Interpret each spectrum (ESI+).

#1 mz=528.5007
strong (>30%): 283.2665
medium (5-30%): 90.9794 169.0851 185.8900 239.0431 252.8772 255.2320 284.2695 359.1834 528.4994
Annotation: The ion is C32H66NO4+. A better scan would help confirm this. Much of the strong signal is not assigned to this ion. Retention 408 s.

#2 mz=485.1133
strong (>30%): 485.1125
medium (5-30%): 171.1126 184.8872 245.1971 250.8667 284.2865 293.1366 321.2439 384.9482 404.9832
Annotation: Ion formula probably C23H21F3N2NaO3S+. This ion alone may not settle the call. Retention 409 s.

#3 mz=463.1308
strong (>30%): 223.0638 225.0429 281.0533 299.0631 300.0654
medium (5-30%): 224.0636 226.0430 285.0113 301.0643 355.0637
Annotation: Unassigned. Retention 410 s.

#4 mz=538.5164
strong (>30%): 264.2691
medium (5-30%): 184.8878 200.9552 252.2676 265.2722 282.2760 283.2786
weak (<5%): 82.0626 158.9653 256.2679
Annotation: Probably Cer 34:1;O2, C34H67NO3, as [M+H]+. A better scan would help confirm this. (p = 0.77). Retention 410 s.
Assigned peaks: 252.2676 = C17H34N+; 264.2691 = C18H34N+

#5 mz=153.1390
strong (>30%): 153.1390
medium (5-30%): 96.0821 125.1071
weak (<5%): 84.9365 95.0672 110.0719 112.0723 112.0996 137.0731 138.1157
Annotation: The ion is C9H17N2+. A better scan would help confirm this. Retention 411 s.

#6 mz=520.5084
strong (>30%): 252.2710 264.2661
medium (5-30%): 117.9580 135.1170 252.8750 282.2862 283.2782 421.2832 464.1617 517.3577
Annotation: Ion formula probably C34H66NO2+. Much of the strong signal is not assigned to this ion. Retention 411 s.

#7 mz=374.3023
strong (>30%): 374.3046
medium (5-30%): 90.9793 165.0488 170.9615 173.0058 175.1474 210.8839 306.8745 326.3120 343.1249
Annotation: The ion is C22H41NNaO2+. This ion alone may not settle the call. Retention 412 s.

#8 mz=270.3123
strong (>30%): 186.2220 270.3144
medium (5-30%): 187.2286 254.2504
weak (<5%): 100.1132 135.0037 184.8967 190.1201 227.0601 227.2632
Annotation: No annotation. Retention 414 s.

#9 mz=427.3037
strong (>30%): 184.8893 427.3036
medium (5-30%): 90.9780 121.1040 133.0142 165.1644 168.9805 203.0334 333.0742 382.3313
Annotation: Low-mass fragments fit 165.1644 C12H21+. Retention 414 s.

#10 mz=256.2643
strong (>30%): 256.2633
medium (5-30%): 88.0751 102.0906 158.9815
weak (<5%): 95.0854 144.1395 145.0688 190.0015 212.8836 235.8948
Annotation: Ion formula probably C16H34NO+. Retention 416 s.

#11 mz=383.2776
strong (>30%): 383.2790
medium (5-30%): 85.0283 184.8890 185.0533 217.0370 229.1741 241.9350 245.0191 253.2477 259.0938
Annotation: Ion formula probably C22H39O5+. A better scan would help confirm this. Retention 416 s.

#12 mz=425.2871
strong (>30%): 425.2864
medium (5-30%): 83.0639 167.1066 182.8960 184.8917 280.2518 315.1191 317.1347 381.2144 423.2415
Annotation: Ion formula probably C22H42NaO6+. A better scan would help confirm this. Retention 417 s.

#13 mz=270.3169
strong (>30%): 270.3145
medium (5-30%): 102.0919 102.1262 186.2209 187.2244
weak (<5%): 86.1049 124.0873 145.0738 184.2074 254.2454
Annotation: The ion is C18H40N+. A better scan would help confirm this. Retention 421 s.

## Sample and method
Acquired on: maXis
Method: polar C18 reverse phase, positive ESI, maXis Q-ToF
Run type: pooled QC
Dataset: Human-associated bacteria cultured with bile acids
